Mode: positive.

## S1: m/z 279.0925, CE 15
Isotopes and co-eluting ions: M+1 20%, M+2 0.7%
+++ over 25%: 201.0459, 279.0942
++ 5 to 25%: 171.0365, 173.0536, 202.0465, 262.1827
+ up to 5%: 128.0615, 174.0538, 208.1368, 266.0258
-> [M+H]+ of C18H15OP; best candidate, uncertain: Triphenylphosphine oxide, O=P(c1ccccc1)(c1ccccc1)c1ccccc1. Class: Benzene and substituted derivatives. This scan alone may not settle the call. Confidence 0.70. It comes off at 1265 s.
Peaks:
  201.0459: C12H10OP+ (loss of C6H6)
  279.0942: precursor
Possible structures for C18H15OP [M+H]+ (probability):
  Triphenylphosphine oxide, O=P(c1ccccc1)(c1ccccc1)c1ccccc1, p=0.70
  not listed, p=0.30

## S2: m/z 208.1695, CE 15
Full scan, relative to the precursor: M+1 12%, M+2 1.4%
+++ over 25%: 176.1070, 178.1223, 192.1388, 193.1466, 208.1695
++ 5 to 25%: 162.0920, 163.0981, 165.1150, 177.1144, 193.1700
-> Tentative composition C13H22NO+. Confidence 0.57. It comes off at 1277 s.
Peaks:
  165.1150: C10H15NO+•
  178.1223: C11H16NO+ (loss of C2H6)
  192.1388: C12H18NO+ (loss of CH4)
  193.1466: C12H19NO+•
  208.1695: precursor
Possible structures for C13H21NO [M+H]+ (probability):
  CC(C)(C)c1ccc(O)c(C(C)(C)C)n1 (in silico), p=0.13
  not listed, p=0.87

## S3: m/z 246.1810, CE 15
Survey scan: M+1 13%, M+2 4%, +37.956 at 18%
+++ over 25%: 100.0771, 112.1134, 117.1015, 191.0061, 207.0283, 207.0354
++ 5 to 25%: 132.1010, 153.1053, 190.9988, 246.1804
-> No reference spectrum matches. No confident formula. Small ions: 117.1015 C5H13N2O+. It comes off at 1278 s.

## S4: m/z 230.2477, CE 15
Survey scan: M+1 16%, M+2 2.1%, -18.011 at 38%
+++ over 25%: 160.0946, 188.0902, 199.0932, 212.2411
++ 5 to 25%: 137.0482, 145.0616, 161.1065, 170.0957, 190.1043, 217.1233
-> Tentative composition C14H32NO+. This scan alone may not settle the call. Some main peaks are unassigned, so the spectrum may be mixed. It comes off at 1279 s.

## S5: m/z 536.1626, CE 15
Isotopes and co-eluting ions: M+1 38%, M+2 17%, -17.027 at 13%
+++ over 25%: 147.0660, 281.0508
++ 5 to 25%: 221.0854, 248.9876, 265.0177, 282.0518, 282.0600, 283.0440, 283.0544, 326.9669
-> Likely siloxane background ion. Confidence 0.95. It comes off at 1290 s.

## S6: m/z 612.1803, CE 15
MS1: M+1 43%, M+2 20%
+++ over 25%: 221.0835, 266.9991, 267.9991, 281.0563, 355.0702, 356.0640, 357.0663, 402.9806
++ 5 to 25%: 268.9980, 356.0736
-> Likely siloxane background ion. This scan alone may not settle the call. Confidence 0.93. It comes off at 1296 s.

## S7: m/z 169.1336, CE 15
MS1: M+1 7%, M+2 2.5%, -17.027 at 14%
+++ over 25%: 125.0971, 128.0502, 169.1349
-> Tentative composition C9H17N2O+. This scan alone may not settle the call. Confidence 0.72. It comes off at 1299 s.
Peaks:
  125.0971: C8H13O+ (loss of CH4N2)
  169.1349: precursor
Possible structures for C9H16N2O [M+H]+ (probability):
  N-Methylloline, CN(C)C1C2CN3CCC(O2)C13, p=0.12
  not listed, p=0.88

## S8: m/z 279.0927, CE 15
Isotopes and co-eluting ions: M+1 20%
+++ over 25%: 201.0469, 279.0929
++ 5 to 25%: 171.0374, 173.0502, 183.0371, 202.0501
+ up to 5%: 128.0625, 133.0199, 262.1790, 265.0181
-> [M+H]+ of C18H15OP; best candidate, uncertain: Triphenylphosphine oxide, O=P(c1ccccc1)(c1ccccc1)c1ccccc1. Class: Benzene and substituted derivatives. This scan alone may not settle the call. Confidence 0.69. It comes off at 1315 s.
Peaks:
  201.0469: C12H10OP+ (loss of C6H6)
  279.0929: precursor
Possible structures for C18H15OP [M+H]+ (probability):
  Triphenylphosphine oxide, O=P(c1ccccc1)(c1ccccc1)c1ccccc1, p=0.69
  not listed, p=0.31

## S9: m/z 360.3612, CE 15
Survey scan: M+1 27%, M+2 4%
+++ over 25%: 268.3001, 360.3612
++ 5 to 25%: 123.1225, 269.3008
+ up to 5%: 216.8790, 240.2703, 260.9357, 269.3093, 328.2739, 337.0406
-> [M]+ of C25H46N; a weak lead is Cetalkonium, CCCCCCCCCCCCCCCC[N+](C)(C)Cc1ccccc1 or something close to it. Confidence 0.56. It comes off at 1318 s.
Peaks:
  268.3001: C18H38N+ (loss of C7H8)
  360.3612: precursor
Possible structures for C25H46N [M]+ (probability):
  Cetalkonium, CCCCCCCCCCCCCCCC[N+](C)(C)Cc1ccccc1, p=0.56
  benzyl-diethyl-tetradecylazanium, CCCCCCCCCCCCCC[N+](CC)(CC)Cc1ccccc1, p=0.03
  not listed, p=0.41

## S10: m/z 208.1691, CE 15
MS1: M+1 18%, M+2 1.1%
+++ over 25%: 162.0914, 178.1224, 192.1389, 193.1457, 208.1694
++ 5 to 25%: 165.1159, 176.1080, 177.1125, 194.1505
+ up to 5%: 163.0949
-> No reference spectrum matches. Ranked ion formulas (unconfirmed): C13H22NO+ 0.65. The first would be C13H21NO as [M+H]+. Under C13H22NO+: fragments: 192.1389 C12H18NO+, 178.1224 C11H16NO+. It comes off at 1326 s.

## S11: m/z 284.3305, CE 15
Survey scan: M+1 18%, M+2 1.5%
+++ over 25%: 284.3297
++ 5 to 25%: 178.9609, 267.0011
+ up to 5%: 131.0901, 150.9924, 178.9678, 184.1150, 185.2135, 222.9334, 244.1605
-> Tentative composition C19H42N+. This scan alone may not settle the call. It comes off at 1335 s.

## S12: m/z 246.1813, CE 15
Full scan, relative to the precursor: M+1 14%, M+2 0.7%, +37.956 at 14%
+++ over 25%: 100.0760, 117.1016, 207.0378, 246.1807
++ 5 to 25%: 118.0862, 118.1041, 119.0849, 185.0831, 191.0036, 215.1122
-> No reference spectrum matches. No confident formula. Small ions: 118.0862 C5H12NO2+, 117.1016 C5H13N2O+, 100.0760 C5H10NO+. It comes off at 1344 s.

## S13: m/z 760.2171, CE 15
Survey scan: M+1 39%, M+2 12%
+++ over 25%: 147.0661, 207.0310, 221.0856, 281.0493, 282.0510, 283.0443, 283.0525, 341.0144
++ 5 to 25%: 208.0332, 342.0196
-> Likely siloxane background ion. Confidence 0.95. It comes off at 1346 s.

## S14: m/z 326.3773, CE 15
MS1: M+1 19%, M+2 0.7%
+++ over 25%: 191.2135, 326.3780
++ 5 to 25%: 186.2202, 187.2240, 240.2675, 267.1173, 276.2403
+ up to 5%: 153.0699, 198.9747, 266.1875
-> Tentative composition C22H48N+. It comes off at 1349 s.

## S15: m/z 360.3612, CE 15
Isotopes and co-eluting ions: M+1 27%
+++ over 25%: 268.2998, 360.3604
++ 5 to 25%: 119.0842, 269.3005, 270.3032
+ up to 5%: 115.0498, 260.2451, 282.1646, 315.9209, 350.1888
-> [M]+ of C25H46N; a weak lead is Cetalkonium, CCCCCCCCCCCCCCCC[N+](C)(C)Cc1ccccc1 or something close to it. Class: Benzene and substituted derivatives. Confidence 0.56. It comes off at 1367 s.
Peaks:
  268.2998: C18H38N+ (loss of C7H8)
  360.3604: precursor
Possible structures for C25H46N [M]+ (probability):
  Cetalkonium, CCCCCCCCCCCCCCCC[N+](C)(C)Cc1ccccc1, p=0.56
  not listed, p=0.44

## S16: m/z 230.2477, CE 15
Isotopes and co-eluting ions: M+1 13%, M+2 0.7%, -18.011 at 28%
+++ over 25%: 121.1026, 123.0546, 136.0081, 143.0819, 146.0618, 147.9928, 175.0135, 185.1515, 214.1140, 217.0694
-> Tentative composition C14H32NO+. This scan alone may not settle the call. Some main peaks are unassigned, so the spectrum may be mixed. It comes off at 1370 s.

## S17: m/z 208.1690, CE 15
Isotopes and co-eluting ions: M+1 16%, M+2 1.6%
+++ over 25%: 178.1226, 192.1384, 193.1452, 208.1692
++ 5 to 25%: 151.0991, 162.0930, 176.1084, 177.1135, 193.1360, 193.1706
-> Tentative composition C13H22NO+. Confidence 0.57. It comes off at 1375 s.
Peaks:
  178.1226: C11H16NO+ (loss of C2H6)
  192.1384: C12H18NO+ (loss of CH4)
  193.1452: C12H19NO+•
  208.1692: precursor
Possible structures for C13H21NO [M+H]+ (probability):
  CC(C)(C)c1ccc(O)c(C(C)(C)C)n1 (in silico), p=0.13
  not listed, p=0.87

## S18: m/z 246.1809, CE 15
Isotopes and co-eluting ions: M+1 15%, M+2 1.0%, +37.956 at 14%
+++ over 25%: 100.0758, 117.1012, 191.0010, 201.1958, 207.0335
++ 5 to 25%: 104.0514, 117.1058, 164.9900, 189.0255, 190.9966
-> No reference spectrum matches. No confident formula. Small ions: 100.0758 C5H10NO+. It comes off at 1376 s.

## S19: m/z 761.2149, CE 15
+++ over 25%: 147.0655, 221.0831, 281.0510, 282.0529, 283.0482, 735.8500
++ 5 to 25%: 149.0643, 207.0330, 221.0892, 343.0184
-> Likely siloxane background ion. Confidence 0.95. The spectrum may be mixed. It comes off at 1377 s.

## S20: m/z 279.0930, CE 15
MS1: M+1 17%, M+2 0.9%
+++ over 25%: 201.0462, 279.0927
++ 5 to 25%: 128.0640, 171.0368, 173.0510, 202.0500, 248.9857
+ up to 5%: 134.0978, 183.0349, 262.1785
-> [M+H]+ of C18H15OP; best candidate, uncertain: Triphenylphosphine oxide, O=P(c1ccccc1)(c1ccccc1)c1ccccc1. Class: Benzene and substituted derivatives. This scan alone may not settle the call. Confidence 0.52. It comes off at 1380 s.
Peaks:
  201.0462: C12H10OP+ (loss of C6H6)
  279.0927: precursor
Possible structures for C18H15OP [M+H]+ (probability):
  Triphenylphosphine oxide, O=P(c1ccccc1)(c1ccccc1)c1ccccc1, p=0.52
  not listed, p=0.48

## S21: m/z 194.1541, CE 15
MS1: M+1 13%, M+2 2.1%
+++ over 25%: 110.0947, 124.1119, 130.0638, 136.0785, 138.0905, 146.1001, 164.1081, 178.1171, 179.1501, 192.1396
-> The ion is C12H20NO+. This scan alone may not settle the call. Some main peaks are unassigned, so the spectrum may be mixed. It comes off at 1386 s.

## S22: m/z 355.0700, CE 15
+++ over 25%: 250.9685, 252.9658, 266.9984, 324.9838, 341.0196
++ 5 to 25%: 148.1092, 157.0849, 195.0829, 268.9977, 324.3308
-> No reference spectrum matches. No confident formula. It comes off at 1391 s.

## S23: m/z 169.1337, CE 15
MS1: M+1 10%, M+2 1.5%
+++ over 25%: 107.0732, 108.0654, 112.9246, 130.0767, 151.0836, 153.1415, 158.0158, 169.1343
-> The ion is C9H17N2O+. This scan alone may not settle the call. Some main peaks are unassigned, so the spectrum may be mixed. It comes off at 1398 s.

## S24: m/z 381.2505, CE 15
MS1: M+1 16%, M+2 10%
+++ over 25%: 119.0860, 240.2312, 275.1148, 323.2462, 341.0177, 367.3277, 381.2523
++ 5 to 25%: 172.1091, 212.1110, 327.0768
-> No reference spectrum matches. No confident formula. Small ions: 119.0860 C9H11+. It comes off at 1405 s.

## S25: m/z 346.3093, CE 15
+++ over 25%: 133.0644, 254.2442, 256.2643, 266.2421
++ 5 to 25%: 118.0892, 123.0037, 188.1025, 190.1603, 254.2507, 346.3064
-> Tentative composition C23H40NO+. Some main peaks are unassigned, so the spectrum may be mixed. The spectrum may be mixed. It comes off at 1406 s.

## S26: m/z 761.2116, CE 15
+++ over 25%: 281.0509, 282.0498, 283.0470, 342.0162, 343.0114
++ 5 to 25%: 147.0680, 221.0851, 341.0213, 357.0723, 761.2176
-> Likely siloxane background ion. This scan alone may not settle the call. Confidence 0.93. The spectrum may be mixed. It comes off at 1410 s.

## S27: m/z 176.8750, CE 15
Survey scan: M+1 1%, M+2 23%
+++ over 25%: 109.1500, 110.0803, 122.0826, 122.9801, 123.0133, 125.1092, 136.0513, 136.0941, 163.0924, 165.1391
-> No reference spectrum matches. No confident formula. It comes off at 1414 s.

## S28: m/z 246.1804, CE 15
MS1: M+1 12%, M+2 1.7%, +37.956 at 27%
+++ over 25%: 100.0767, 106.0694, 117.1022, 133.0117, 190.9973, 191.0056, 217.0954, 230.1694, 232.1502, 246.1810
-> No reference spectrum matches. No confident formula. Small ions: 117.1022 C5H13N2O+. It comes off at 1425 s.

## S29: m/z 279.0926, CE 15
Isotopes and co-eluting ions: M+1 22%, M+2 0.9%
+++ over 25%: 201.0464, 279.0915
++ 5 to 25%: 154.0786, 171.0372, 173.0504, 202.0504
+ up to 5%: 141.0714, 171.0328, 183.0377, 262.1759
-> [M+H]+ of C18H15OP; best candidate, uncertain: Triphenylphosphine oxide, O=P(c1ccccc1)(c1ccccc1)c1ccccc1. This scan alone may not settle the call. Confidence 0.70. It comes off at 1430 s.
Peaks:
  201.0464: C12H10OP+ (loss of C6H6)
  279.0915: precursor
Possible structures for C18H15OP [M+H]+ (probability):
  Triphenylphosphine oxide, O=P(c1ccccc1)(c1ccccc1)c1ccccc1, p=0.70
  not listed, p=0.30

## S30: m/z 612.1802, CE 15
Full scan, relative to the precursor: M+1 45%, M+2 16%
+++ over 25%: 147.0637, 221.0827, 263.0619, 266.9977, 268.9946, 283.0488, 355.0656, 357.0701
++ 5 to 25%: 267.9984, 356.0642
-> Likely siloxane background ion. This scan alone may not settle the call. Confidence 0.93. It comes off at 1431 s.

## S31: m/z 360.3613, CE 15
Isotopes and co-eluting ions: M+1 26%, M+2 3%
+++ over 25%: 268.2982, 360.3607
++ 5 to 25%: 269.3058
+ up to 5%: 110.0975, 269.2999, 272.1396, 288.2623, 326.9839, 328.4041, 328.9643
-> The ion is C25H46N+. This scan alone may not settle the call. It comes off at 1433 s.

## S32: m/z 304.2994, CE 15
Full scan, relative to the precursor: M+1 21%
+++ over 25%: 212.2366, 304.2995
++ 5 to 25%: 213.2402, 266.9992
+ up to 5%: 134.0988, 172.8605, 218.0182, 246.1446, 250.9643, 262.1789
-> [M]+ of C21H38N; a weak lead is Benzododecinium, CCCCCCCCCCCC[N+](C)(C)Cc1ccccc1 or something close to it. Confidence 0.56. It comes off at 1437 s.
Peaks:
  212.2366: C14H30N+ (loss of C7H8)
  304.2995: precursor
Possible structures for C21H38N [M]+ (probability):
  Benzododecinium, CCCCCCCCCCCC[N+](C)(C)Cc1ccccc1, p=0.56
  not listed, p=0.44

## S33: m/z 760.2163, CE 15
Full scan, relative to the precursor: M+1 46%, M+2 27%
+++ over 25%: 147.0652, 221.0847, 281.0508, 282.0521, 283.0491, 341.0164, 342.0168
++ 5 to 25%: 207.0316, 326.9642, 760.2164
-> Likely siloxane background ion. Confidence 0.95. It comes off at 1445 s.

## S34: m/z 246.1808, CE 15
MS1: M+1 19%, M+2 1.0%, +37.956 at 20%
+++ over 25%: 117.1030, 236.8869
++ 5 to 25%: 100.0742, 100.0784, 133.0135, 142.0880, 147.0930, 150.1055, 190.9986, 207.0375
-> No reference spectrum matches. No confident formula. Small ions: 117.1030 C5H13N2O+. It comes off at 1459 s.

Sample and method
Mass spectrometer: Waters SYNAPT G2-S
